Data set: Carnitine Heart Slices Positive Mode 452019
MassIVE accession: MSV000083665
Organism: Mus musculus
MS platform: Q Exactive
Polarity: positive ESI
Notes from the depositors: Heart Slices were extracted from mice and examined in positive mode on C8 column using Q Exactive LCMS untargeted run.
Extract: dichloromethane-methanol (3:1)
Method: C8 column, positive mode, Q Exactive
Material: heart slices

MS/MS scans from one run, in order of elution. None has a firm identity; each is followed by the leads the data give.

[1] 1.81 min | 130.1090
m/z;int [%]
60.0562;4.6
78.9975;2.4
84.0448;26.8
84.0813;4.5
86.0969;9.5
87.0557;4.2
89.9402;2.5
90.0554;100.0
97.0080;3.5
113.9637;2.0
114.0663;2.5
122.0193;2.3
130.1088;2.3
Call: Small ions: 86.0969 C5H12N+.

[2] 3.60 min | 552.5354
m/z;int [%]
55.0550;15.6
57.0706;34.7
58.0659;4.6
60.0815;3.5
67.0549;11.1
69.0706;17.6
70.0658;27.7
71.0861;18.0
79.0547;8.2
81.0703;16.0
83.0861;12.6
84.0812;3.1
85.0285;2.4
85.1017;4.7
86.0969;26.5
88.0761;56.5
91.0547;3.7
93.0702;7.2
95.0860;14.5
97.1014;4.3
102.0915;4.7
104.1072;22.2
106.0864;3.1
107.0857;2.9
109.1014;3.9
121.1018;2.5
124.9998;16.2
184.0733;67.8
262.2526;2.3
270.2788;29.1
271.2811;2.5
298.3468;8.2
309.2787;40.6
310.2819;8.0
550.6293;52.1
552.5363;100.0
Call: Small ions: 109.1014 C8H13+, 104.1072 C5H14NO+, 102.0915 C5H12NO+, 97.1014 C7H13+, 95.0860 C7H11+, 93.0702 C7H9+, 91.0547 C7H7+, 88.0761 C4H10NO+, 86.0969 C5H12N+, 85.1017 C6H13+, 83.0861 C6H11+, 81.0703 C6H9+, 79.0547 C6H7+, 71.0861 C5H11+, 70.0658 C4H8N+, 69.0706 C5H9+, 67.0549 C5H7+, 60.0815 C3H10N+, 58.0659 C3H8N+, 57.0706 C4H9+, 55.0550 C4H7+. Commonly read as 104.1072 (choline), 70.0658 (proline immonium), though other structures fit.

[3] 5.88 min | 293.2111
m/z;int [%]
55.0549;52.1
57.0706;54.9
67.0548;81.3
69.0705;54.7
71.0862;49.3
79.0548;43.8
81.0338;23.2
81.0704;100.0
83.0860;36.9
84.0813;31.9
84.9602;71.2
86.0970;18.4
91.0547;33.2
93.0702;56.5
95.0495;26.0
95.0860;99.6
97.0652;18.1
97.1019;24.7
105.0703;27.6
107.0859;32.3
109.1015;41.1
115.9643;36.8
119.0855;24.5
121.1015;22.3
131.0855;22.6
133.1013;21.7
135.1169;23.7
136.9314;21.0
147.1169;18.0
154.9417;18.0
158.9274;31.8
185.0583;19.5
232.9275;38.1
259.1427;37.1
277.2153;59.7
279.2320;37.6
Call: Small ions: 147.1169 C11H15+, 135.1169 C10H15+, 133.1013 C10H13+, 131.0855 C10H11+, 121.1015 C9H13+, 119.0855 C9H11+, 109.1015 C8H13+, 107.0859 C8H11+, 105.0703 C8H9+, 97.1019 C7H13+, 97.0652 C6H9O+, 95.0860 C7H11+, 95.0495 C6H7O+, 93.0702 C7H9+, 91.0547 C7H7+, 86.0970 C5H12N+, 84.0813 C5H10N+, 83.0860 C6H11+, 81.0704 C6H9+, 81.0338 C5H5O+, 79.0548 C6H7+, 71.0862 C5H11+, 69.0705 C5H9+, 67.0548 C5H7+, 57.0706 C4H9+, 55.0549 C4H7+. Commonly read as 91.0547 (benzyl or tropylium), 84.0813 (lysine or pipecolate immonium), though other structures fit.

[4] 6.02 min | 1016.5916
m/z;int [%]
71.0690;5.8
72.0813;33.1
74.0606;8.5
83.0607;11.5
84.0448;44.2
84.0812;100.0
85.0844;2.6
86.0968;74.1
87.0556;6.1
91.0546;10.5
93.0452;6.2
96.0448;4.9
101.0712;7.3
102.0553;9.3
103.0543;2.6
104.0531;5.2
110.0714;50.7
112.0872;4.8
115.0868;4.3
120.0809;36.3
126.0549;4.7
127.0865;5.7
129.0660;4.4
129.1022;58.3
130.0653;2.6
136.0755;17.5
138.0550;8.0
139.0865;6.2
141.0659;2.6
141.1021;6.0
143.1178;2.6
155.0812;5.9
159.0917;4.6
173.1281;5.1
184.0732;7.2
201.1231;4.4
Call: Small ions: 138.0550 C7H8NO2+, 120.0809 C8H10N+, 110.0714 C5H8N3+, 102.0553 C4H8NO2+, 101.0712 C4H9N2O+, 93.0452 C5H5N2+, 91.0546 C7H7+, 87.0556 C3H7N2O+, 86.0968 C5H12N+, 84.0812 C5H10N+, 84.0448 C4H6NO+, 83.0607 C4H7N2+, 74.0606 C3H8NO+, 72.0813 C4H10N+. Commonly read as 120.0809 (phenylalanine immonium), 110.0714 (histidine immonium), 84.0812 (lysine or pipecolate immonium), though other structures fit.

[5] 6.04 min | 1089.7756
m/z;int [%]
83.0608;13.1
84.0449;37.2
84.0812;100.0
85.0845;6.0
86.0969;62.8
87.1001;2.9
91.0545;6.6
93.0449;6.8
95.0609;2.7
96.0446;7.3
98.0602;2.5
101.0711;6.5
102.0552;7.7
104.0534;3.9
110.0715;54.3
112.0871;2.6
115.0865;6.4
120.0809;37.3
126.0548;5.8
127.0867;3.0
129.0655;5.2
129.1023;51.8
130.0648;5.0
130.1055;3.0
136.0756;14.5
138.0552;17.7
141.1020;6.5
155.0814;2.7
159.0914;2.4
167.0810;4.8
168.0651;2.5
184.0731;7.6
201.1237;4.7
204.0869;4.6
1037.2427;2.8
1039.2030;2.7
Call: Small ions: 138.0552 C7H8NO2+, 130.0648 C9H8N+, 129.1023 C6H13N2O+, 120.0809 C8H10N+, 115.0865 C5H11N2O+, 110.0715 C5H8N3+, 102.0552 C4H8NO2+, 101.0711 C4H9N2O+, 96.0446 C5H6NO+, 93.0449 C5H5N2+, 91.0545 C7H7+, 86.0969 C5H12N+, 84.0812 C5H10N+, 84.0449 C4H6NO+, 83.0608 C4H7N2+. Commonly read as 120.0809 (phenylalanine immonium), 110.0715 (histidine immonium), 84.0812 (lysine or pipecolate immonium), though other structures fit.

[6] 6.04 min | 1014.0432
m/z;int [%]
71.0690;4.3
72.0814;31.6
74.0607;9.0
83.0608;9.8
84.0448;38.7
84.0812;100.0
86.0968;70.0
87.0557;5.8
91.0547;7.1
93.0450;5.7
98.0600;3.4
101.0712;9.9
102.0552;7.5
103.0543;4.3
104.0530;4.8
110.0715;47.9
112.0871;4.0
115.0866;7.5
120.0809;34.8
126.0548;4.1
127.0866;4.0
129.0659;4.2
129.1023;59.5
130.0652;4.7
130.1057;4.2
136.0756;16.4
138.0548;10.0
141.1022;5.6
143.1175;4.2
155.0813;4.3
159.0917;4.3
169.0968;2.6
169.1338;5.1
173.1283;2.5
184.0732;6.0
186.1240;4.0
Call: Small ions: 169.1338 C9H17N2O+, 129.1023 C6H13N2O+, 120.0809 C8H10N+, 115.0866 C5H11N2O+, 110.0715 C5H8N3+, 102.0552 C4H8NO2+, 101.0712 C4H9N2O+, 93.0450 C5H5N2+, 91.0547 C7H7+, 87.0557 C3H7N2O+, 86.0968 C5H12N+, 84.0812 C5H10N+, 84.0448 C4H6NO+, 83.0608 C4H7N2+, 74.0607 C3H8NO+, 72.0814 C4H10N+. Commonly read as 120.0809 (phenylalanine immonium), 110.0715 (histidine immonium), 84.0812 (lysine or pipecolate immonium), though other structures fit.

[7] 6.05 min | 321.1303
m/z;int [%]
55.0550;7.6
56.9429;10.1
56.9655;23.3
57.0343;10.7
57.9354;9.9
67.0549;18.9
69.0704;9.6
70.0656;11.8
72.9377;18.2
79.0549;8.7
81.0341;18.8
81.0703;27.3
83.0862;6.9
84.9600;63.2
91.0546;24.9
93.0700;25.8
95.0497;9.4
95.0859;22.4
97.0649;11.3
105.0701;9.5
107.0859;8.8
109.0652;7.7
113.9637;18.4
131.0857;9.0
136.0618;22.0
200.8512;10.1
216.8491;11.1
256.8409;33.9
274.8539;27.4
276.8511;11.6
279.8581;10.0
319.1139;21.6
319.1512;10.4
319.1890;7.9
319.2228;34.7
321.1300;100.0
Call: Small ions: 131.0857 C10H11+, 109.0652 C7H9O+, 107.0859 C8H11+, 105.0701 C8H9+, 97.0649 C6H9O+, 95.0859 C7H11+, 95.0497 C6H7O+, 93.0700 C7H9+, 91.0546 C7H7+, 83.0862 C6H11+, 81.0703 C6H9+, 81.0341 C5H5O+, 79.0549 C6H7+, 70.0656 C4H8N+, 69.0704 C5H9+, 67.0549 C5H7+, 57.0343 C3H5O+, 55.0550 C4H7+. Commonly read as 91.0546 (benzyl or tropylium), 70.0656 (proline immonium), though other structures fit.

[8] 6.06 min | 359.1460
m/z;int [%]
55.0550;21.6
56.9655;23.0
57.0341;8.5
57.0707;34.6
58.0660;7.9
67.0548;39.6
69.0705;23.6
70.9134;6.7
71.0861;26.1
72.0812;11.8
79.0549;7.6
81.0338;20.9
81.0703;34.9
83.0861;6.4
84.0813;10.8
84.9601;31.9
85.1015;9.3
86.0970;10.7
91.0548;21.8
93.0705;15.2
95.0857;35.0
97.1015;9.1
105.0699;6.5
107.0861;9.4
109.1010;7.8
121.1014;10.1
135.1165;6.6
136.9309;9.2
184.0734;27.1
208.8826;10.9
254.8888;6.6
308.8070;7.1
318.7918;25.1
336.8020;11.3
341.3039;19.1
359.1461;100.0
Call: Small ions: 135.1165 C10H15+, 121.1014 C9H13+, 109.1010 C8H13+, 107.0861 C8H11+, 105.0699 C8H9+, 97.1015 C7H13+, 95.0857 C7H11+, 93.0705 C7H9+, 91.0548 C7H7+, 86.0970 C5H12N+, 85.1015 C6H13+, 84.0813 C5H10N+, 83.0861 C6H11+, 81.0703 C6H9+, 81.0338 C5H5O+, 79.0549 C6H7+, 72.0812 C4H10N+, 71.0861 C5H11+, 69.0705 C5H9+, 67.0548 C5H7+, 57.0707 C4H9+, 57.0341 C3H5O+, 55.0550 C4H7+. Commonly read as 91.0548 (benzyl or tropylium), 84.0813 (lysine or pipecolate immonium), though other structures fit.

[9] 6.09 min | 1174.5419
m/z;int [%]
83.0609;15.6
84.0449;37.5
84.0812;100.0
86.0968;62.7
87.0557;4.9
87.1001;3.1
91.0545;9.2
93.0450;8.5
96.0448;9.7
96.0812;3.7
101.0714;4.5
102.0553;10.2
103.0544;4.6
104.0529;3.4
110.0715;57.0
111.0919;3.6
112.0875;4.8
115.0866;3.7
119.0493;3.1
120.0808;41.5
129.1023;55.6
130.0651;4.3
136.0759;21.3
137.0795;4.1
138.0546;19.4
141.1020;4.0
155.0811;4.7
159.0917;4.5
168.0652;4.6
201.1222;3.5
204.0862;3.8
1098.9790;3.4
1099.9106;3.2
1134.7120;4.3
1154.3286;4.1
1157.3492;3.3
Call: Small ions: 136.0759 C8H10NO+, 129.1023 C6H13N2O+, 120.0808 C8H10N+, 110.0715 C5H8N3+, 102.0553 C4H8NO2+, 96.0448 C5H6NO+, 93.0450 C5H5N2+, 91.0545 C7H7+, 86.0968 C5H12N+, 84.0812 C5H10N+, 84.0449 C4H6NO+, 83.0609 C4H7N2+. Commonly read as 136.0759 (tyrosine immonium), 120.0808 (phenylalanine immonium), 110.0715 (histidine immonium), though other structures fit.

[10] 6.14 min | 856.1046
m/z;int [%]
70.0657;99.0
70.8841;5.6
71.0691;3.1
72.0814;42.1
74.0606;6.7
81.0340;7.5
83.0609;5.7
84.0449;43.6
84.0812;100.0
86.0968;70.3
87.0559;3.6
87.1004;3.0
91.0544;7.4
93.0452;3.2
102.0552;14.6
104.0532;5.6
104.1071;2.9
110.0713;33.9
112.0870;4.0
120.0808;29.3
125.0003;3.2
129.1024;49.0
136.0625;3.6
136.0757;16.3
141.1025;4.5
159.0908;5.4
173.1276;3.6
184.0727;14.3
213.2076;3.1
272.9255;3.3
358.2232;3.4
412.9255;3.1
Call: Small ions: 136.0757 C8H10NO+, 129.1024 C6H13N2O+, 120.0808 C8H10N+, 110.0713 C5H8N3+, 102.0552 C4H8NO2+, 91.0544 C7H7+, 86.0968 C5H12N+, 84.0812 C5H10N+, 84.0449 C4H6NO+, 83.0609 C4H7N2+, 81.0340 C5H5O+, 74.0606 C3H8NO+, 72.0814 C4H10N+, 70.0657 C4H8N+. Commonly read as 136.0757 (tyrosine immonium), 120.0808 (phenylalanine immonium), 110.0713 (histidine immonium), though other structures fit.

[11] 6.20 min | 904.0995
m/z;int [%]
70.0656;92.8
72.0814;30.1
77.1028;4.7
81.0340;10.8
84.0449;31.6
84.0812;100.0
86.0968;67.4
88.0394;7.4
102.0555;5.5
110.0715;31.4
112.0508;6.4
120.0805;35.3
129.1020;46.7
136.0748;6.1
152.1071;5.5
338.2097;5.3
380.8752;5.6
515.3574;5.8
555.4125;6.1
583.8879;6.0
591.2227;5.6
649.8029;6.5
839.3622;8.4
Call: Small ions: 120.0805 C8H10N+, 112.0508 C4H6N3O+, 110.0715 C5H8N3+, 102.0555 C4H8NO2+, 88.0394 C3H6NO2+, 86.0968 C5H12N+, 84.0812 C5H10N+, 84.0449 C4H6NO+, 81.0340 C5H5O+, 72.0814 C4H10N+, 70.0656 C4H8N+. Commonly read as 120.0805 (phenylalanine immonium), 110.0715 (histidine immonium), 86.0968 (leucine or isoleucine immonium), though other structures fit.

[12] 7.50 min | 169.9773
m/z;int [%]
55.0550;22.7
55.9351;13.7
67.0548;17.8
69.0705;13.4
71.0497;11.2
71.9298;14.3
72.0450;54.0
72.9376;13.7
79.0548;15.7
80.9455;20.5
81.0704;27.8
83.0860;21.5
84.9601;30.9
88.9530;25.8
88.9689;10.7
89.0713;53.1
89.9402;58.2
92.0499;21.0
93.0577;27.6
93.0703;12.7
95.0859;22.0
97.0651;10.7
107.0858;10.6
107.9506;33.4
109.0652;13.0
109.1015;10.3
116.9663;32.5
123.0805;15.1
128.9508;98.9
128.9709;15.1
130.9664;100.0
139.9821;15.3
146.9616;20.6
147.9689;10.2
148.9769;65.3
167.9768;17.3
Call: Reads as inorganic or metal-containing ion.
